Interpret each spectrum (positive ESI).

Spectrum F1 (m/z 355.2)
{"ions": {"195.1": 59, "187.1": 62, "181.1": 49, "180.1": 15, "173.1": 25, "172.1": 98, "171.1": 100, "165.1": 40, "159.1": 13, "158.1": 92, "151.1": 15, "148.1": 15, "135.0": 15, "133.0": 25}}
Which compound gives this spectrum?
Likely formula C22H26O4 ([M+H]+, ion C22H27O4+). Eluted at 3.7 min.

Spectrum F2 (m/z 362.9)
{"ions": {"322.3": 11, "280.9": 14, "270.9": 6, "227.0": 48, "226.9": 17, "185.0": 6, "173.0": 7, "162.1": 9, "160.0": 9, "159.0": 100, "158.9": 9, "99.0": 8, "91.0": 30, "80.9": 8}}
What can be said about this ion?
Likely inorganic or metal-containing ion. Eluted at 7.1 min.

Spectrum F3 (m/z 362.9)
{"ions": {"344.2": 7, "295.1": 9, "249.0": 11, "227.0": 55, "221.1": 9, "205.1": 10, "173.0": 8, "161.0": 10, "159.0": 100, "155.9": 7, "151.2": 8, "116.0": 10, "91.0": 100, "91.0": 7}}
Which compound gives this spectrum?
Likely inorganic or metal-containing ion. Eluted at 7.1 min.

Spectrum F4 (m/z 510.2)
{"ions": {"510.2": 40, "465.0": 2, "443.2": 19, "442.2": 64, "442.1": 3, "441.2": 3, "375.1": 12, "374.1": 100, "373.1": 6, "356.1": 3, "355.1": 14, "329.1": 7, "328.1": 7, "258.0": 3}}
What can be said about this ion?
Likely formula C27H37NO7 ([M+Na]+, ion C27H37NNaO7+). Another ion of the same compound would help confirm this. Eluted at 4.2 min.

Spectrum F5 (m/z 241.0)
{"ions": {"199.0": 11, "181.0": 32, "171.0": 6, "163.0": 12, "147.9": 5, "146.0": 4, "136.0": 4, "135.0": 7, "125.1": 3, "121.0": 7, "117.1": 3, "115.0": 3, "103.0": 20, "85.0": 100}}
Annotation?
Likely inorganic or metal-containing ion. Eluted at 2.6 min.

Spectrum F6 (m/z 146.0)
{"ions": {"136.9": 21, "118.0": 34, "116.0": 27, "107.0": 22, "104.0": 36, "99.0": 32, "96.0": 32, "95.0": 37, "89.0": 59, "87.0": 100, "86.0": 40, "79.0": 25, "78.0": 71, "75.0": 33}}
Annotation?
Likely inorganic or metal-containing ion. A better scan would help confirm this. Eluted at 4.0 min.

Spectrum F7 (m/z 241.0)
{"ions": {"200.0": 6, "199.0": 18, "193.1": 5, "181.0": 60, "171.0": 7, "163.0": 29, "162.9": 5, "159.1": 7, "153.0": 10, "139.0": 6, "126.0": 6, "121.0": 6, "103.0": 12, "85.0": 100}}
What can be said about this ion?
Likely inorganic or metal-containing ion. Eluted at 2.9 min.

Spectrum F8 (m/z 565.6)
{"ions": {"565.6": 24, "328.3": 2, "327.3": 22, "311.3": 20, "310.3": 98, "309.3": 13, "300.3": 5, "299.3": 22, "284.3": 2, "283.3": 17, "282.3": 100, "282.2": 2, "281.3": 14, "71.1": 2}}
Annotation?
[M+H]+ of C36H72N2O2; a weak lead is N-[2-(hexadecanoylamino)ethyl]octadecanamide, CCCCCCCCCCCCCCCCCC(=O)NCCNC(=O)CCCCCCCCCCCCCCC or something close to it. A better scan would help confirm this. Eluted at 5.7 min.
Candidates for C36H72N2O2 [M+H]+, with the chance of each: N-[2-(hexadecanoylamino)ethyl]octadecanamide, CCCCCCCCCCCCCCCCCC(=O)NCCNC(=O)CCCCCCCCCCCCCCC: 69%; none of these: 31%

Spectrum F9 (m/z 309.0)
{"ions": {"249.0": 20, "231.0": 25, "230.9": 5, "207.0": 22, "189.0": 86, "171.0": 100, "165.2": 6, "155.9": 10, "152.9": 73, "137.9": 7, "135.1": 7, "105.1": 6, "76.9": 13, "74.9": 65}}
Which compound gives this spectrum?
Likely inorganic or metal-containing ion. Eluted at 3.5 min.

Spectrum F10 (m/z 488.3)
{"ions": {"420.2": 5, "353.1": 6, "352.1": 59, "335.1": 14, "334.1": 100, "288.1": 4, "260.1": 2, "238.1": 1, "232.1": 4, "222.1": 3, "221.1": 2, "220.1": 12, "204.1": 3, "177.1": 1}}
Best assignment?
Likely formula C27H37NO7 ([M+H]+, ion C27H38NO7+). Eluted at 4.1 min.

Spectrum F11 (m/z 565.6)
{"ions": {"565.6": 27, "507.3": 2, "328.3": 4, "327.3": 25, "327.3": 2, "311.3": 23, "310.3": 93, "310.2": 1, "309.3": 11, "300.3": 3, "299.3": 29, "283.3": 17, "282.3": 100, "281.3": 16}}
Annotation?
[M+H]+ of C36H72N2O2; a weak lead is N-[2-(hexadecanoylamino)ethyl]octadecanamide, CCCCCCCCCCCCCCCCCC(=O)NCCNC(=O)CCCCCCCCCCCCCCC or something close to it. A better scan would help confirm this. Eluted at 5.7 min.
Candidates for C36H72N2O2 [M+H]+, with the chance of each: N-[2-(hexadecanoylamino)ethyl]octadecanamide, CCCCCCCCCCCCCCCCCC(=O)NCCNC(=O)CCCCCCCCCCCCCCC: 69%; none of these: 31%

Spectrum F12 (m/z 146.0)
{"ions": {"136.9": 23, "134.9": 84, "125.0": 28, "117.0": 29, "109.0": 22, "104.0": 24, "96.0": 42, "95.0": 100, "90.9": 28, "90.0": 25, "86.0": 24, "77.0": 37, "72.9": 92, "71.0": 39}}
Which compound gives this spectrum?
Likely inorganic or metal-containing ion. A better scan would help confirm this. Eluted at 3.0 min.

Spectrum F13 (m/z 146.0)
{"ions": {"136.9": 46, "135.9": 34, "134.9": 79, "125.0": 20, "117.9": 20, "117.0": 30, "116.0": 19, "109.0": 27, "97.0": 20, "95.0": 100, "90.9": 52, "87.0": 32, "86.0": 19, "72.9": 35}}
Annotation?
Likely inorganic or metal-containing ion. A better scan would help confirm this. Eluted at 2.8 min.

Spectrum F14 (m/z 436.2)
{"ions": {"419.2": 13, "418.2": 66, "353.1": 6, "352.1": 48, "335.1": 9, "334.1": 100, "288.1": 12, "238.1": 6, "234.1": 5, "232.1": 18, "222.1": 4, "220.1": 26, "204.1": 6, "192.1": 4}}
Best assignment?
Likely formula C22H29NO8 ([M+H]+, ion C22H30NO8+). Eluted at 2.9 min.

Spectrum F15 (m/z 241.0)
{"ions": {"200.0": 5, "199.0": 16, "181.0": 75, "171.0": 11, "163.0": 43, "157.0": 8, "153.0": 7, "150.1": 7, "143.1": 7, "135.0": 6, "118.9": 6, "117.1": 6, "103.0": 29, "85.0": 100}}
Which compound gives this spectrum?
Likely inorganic or metal-containing ion. Eluted at 2.8 min.

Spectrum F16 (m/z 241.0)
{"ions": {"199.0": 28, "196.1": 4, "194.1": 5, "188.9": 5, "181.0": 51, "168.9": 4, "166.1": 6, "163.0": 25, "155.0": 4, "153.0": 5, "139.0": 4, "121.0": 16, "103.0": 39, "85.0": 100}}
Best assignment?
Likely inorganic or metal-containing ion. Eluted at 3.7 min.

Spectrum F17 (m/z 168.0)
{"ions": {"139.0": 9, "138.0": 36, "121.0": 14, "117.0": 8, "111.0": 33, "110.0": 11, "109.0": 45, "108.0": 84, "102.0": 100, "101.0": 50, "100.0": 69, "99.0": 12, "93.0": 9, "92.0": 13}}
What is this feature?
Probably not a sample metabolite as such: magnesium adduct ion, MgC5H8N2OS+. Eluted at 2.8 min.

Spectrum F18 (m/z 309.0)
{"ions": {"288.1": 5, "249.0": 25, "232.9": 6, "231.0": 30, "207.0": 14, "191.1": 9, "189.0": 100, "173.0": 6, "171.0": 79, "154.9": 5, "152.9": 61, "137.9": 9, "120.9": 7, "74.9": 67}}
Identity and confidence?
Likely inorganic or metal-containing ion. Eluted at 3.5 min.

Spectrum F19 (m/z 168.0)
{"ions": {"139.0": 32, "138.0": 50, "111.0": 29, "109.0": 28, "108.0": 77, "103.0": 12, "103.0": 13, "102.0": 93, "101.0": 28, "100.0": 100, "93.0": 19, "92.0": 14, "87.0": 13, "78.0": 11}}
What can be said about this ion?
Probably not a sample metabolite as such: magnesium adduct ion, MgC5H8N2OS+. Eluted at 3.2 min.

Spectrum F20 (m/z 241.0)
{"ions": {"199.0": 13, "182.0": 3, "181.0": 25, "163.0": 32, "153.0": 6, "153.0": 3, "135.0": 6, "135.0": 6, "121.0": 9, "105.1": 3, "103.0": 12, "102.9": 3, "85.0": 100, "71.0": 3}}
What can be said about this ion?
Likely inorganic or metal-containing ion. Eluted at 2.6 min.

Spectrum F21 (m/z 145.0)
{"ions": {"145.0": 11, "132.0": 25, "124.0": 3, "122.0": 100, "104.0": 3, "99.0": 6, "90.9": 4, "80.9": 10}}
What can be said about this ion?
Ion formula probably C5H2N2NaS+. A better scan would help confirm this. Eluted at 5.9 min.

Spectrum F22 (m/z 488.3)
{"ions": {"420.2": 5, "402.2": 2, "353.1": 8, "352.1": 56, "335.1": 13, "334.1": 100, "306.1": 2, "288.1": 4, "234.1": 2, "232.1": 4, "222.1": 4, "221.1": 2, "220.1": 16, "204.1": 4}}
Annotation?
Likely formula C27H37NO7 ([M+H]+, ion C27H38NO7+). Eluted at 4.1 min.

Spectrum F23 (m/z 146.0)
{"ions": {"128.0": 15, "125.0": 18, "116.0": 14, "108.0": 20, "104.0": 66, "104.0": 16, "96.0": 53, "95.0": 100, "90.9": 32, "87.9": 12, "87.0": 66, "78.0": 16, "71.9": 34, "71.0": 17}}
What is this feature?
Likely inorganic or metal-containing ion. A better scan would help confirm this. Eluted at 3.7 min.

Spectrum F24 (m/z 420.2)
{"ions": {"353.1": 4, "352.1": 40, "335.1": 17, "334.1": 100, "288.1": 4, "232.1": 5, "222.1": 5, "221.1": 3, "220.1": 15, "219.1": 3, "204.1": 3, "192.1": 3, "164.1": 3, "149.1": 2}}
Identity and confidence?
[M+H]+ of C22H29NO7; probably CCC(C)C(C(=O)O)N1Cc2c(OCC=C(C)C)c(C)c(OC)c(C(=O)O)c2C1=O or a near isomer. Class: Carboxylic acids and derivatives. Eluted at 4.1 min.
Candidates for C22H29NO7 [M+H]+, with the chance of each: CCC(C)C(C(=O)O)N1Cc2c(OCC=C(C)C)c(C)c(OC)c(C(=O)O)c2C1=O: 17%; COc1c(C)c(OCC=C(C)C)c2c(c1C(=O)O)C(=O)N(C(CC(C)C)C(=O)O)C2: 9%; none of these: 74%

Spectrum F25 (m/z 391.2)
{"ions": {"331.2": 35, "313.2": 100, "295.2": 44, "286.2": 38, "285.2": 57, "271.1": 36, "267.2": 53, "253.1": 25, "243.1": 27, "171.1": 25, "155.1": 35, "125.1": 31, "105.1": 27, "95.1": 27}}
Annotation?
Ion formula probably C22H31O6+. Eluted at 3.3 min.
Candidates for C22H30O6 [M+H]+, with the chance of each: CC(=O)OC1C2=C(C(=O)C(=O)C(C(C)C)=C2O)C2(C)CCCC(C)(C)C2C1O: 14%; none of these: 86%

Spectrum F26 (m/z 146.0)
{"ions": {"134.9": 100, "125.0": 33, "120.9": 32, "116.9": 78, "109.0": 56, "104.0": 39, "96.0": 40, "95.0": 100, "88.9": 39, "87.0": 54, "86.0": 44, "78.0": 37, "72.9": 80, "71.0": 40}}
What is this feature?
Likely inorganic or metal-containing ion. A better scan would help confirm this. Eluted at 2.8 min.

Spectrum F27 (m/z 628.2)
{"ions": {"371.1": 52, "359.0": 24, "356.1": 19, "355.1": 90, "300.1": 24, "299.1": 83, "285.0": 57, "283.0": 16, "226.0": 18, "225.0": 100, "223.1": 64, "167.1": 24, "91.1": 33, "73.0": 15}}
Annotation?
Likely siloxane background ion. Eluted at 5.1 min.

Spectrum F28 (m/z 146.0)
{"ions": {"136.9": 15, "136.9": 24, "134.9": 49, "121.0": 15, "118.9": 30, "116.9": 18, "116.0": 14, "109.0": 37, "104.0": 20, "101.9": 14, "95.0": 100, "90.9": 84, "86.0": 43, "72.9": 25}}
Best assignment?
Likely inorganic or metal-containing ion. A better scan would help confirm this. Eluted at 3.2 min.

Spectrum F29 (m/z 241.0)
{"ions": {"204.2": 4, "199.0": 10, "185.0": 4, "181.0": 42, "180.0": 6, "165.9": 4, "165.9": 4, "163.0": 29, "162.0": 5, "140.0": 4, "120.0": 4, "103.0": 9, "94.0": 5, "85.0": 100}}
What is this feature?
Likely inorganic or metal-containing ion. Eluted at 2.8 min.

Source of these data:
Mass spectrometer: Maxis II HD Bruker q-TOF
Study design: A library of pure natural product standards isolated from various species was analyzed by untargeted LC-MS/MS in positive ion mode to build spectral libraries. of 96-well plates were pooled by column, and blank runs are included.
Preparation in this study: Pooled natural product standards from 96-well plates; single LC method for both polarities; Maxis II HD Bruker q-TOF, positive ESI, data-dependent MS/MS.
Run type: standard
Dataset: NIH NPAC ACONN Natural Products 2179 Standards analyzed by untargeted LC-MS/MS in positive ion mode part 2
